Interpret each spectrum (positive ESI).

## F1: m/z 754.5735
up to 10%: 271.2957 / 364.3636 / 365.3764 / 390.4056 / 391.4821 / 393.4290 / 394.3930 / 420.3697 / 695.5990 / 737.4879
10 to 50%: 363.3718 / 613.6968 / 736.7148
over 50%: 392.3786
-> The ion is C43H81NO7P+. A better scan would help confirm this. Much of the strong signal is not assigned to this ion. tR 60.1 min.

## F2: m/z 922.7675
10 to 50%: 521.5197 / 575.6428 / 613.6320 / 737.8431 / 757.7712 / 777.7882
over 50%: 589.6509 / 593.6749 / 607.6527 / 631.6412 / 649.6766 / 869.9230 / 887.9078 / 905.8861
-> The ion is C55H104NO9+. A better scan would help confirm this. tR 60.8 min.

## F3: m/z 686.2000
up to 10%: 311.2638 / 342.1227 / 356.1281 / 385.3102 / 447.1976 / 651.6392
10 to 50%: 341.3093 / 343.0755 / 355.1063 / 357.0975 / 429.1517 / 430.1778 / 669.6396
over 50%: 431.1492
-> Reads as siloxane background ion. A better scan would help confirm this. (p = 0.93). tR 60.7 min.

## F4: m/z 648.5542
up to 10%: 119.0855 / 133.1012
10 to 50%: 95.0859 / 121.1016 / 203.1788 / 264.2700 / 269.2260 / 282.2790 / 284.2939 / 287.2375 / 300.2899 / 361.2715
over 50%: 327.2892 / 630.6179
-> Low-mass fragments fit 133.1012 C10H13+, 121.1016 C9H13+, 119.0855 C9H11+, 95.0859 C7H11+. tR 60.0 min.

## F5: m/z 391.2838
10 to 50%: 91.0545 [C7H7+] / 93.0700 [C7H9+] / 94.0734 / 95.0857 [C7H11+] / 105.0700 [C8H9+] / 107.0856 [C8H11+] / 108.0890 / 109.1011 [C8H13+] / 119.0853 [C9H11+] / 121.1012 [C9H13+] / 391.2845 [C24H39O4+ precursor]
over 50%: 149.0233 [C8H5O3+] / 293.3031 / 294.3155
-> Ion formula probably C24H39O4+. (p = 0.66). tR 60.0 min.

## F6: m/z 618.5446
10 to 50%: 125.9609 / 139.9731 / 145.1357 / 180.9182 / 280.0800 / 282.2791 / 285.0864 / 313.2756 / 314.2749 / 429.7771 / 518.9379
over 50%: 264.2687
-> Ion formula probably C39H72NO4+. tR 60.9 min.

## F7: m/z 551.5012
up to 10%: 124.1202 / 125.1325 [C9H17+] / 221.2260 [C16H29+]
10 to 50%: 96.0890 / 97.1012 [C7H13+] / 110.1045 / 111.1169 [C8H15+] / 123.1168 [C9H15+] / 137.1323 [C10H17+] / 240.2400
over 50%: 95.0856 [C7H11+] / 109.1012 [C8H13+] / 239.2367 [C16H31O+] / 551.5022 [C35H67O4+ precursor]
-> The ion is C35H67O4+. (p = 1.00). tR 60.6 min.

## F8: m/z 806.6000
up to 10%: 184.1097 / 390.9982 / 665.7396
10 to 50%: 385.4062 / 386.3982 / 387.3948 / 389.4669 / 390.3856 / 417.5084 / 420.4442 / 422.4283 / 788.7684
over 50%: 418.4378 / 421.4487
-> Ion formula probably C47H83NO7P+. What was isolated is the M+2 isotope of that ion. tR 60.2 min.

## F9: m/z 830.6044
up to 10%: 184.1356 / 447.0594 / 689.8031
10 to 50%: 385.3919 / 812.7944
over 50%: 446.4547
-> The ion is C49H85NO7P+. A better scan would help confirm this. Much of the strong signal is not assigned to this ion. tR 60.2 min.

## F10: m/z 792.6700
up to 10%: 184.0734 / 265.2725 / 266.2844 / 600.6077 / 612.6082 / 614.6233 [C42H80NO+] / 630.6189
10 to 50%: 252.2688 [C17H34N+] / 282.2794 [C18H36NO+]
over 50%: 264.2689 [C18H34N+]
-> Likely the lipid HexCer 42:2;O2 (C48H91NO8, [M+H-H2O]+). (p = 0.82). tR 60.9 min.

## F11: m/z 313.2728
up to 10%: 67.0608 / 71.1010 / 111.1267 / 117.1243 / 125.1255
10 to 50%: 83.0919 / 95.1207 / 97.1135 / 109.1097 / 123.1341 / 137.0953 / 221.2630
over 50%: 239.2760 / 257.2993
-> The ion is C19H37O3+. A better scan would help confirm this. Much of the strong signal is not assigned to this ion. tR 60.6 min.

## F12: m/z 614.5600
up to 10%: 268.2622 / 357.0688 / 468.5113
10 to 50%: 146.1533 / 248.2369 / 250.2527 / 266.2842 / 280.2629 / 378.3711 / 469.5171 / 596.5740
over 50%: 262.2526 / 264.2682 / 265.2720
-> Low-mass fragments fit 146.1533 C8H20NO+. tR 60.9 min.

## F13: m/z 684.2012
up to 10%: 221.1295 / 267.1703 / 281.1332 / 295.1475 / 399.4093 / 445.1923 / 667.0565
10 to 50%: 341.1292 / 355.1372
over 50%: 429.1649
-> Reads as siloxane background ion. A better scan would help confirm this. (p = 0.93). tR 60.7 min.

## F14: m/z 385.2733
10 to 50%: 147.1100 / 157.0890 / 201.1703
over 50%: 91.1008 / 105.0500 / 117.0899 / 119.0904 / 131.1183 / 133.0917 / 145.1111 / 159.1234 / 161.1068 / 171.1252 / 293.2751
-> The ion is C25H37O3+. A better scan would help confirm this. Much of the strong signal is not assigned to this ion. tR 60.2 min.

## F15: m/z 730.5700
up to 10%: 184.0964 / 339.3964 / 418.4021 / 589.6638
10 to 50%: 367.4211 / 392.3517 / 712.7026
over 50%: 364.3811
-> The ion is C41H81NO7P+. A better scan would help confirm this. Much of the strong signal is not assigned to this ion. tR 60.0 min.

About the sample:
Sample origin: Mus musculus; MERS coronavirus
Mass spectrometer: LTQ Orbitrap Velos
Treatment: icMERS-CoV MA1 infection, 5x10^6 pfu
Material: lung
Method: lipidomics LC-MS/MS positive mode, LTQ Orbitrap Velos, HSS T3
Dose: 5x10^6 pfu
Strain: C57BL/6J-hDPP4
Time: day 7
Study: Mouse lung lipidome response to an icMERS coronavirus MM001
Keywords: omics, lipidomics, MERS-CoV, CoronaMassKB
